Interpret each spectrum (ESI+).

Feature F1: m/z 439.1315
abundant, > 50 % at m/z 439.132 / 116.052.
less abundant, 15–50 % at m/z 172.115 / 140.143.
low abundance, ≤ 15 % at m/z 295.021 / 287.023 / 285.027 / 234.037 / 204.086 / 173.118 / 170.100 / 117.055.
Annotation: Ranked ion formulas (unconfirmed): C23H23N2O5S+ (93% of fragment height). Small ions: 140.143 C9H18N+. RT = 1106 s

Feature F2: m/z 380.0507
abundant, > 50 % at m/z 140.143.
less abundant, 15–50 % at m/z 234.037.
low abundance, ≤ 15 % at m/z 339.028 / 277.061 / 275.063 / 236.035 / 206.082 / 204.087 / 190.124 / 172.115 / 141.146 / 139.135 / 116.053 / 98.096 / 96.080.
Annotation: Small ions: 140.143 C9H18N+, 98.096 C6H12N+, 96.080 C6H10N+. RT = 1107 s

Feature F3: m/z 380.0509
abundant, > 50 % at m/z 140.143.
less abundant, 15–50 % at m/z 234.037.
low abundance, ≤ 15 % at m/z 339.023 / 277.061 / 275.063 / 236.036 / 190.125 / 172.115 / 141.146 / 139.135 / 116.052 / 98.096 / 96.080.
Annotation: Small ions: 140.143 C9H18N+, 98.096 C6H12N+. RT = 1109 s

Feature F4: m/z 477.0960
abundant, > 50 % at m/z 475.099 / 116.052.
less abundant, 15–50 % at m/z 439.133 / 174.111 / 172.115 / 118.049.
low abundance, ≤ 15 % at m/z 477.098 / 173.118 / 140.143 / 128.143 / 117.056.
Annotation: Small ions: 140.143 C9H18N+, 128.143 C8H18N+, 118.049 C4H8NO3+. RT = 1114 s

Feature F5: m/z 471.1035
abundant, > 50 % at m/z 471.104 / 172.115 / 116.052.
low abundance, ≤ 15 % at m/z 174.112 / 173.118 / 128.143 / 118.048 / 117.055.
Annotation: Likely aluminium adduct ion: AlC17H25O12Na+. (p = 0.61). RT = 1115 s

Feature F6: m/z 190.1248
abundant, > 50 % at m/z 190.125 [precursor].
low abundance, ≤ 15 % at m/z 134.063 [C5H12NOS+ loss of C4H8] / 86.096 [C5H12N+] / 78.000 [CH4NOS+].
Annotation: Ion C9H20NOS+, likely [M+H]+ of C9H19NOS; structure open. (p = 0.87). RT = 1115 s

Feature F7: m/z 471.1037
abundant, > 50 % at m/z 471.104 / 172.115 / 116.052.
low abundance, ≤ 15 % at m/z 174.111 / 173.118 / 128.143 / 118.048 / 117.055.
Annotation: Ranked ion formulas (unconfirmed): C19H23N2O10S+ (100% of fragment height). Small ions: 128.143 C8H18N+. RT = 1117 s

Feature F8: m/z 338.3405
abundant, > 50 % at m/z 338.341 [precursor].
less abundant, 15–50 % at m/z 321.315 [C22H41O+ loss of NH3].
low abundance, ≤ 15 % at m/z 322.316 / 303.303 [C22H39+ loss of H2O + NH3] / 149.133 [C11H17+] / 128.106 [C7H14NO+] / 121.100 [C9H13+] / 114.090 [C6H12NO+] / 111.116 [C8H15+] / 111.079 [C7H11O+] / 109.100 [C8H13+] / 107.085 [C8H11+] / 100.075 [C5H10NO+] / 97.102 [C7H13+] / 97.065 [C6H9O+] / 95.085 [C7H11+] / 93.070 [C7H9+] / 83.085 [C6H11+] / 81.069 [C6H9+] / 69.069 [C5H9+].
Annotation: Ion C22H44NO+, likely [M+H]+ of C22H43NO; structure open. Likely class: Fatty Acyls. (p = 0.93). RT = 1118 s

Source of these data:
The study covers: Burkholderia cenocepacia J2315, Burkholderia cenocepacia K56-2Valvano
Acquired on: impact II
Preparation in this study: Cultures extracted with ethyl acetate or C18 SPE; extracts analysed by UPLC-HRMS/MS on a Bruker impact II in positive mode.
This injection: extract: C18 SPE; method: positive mode, impact II; medium: M9 minimal medium
Data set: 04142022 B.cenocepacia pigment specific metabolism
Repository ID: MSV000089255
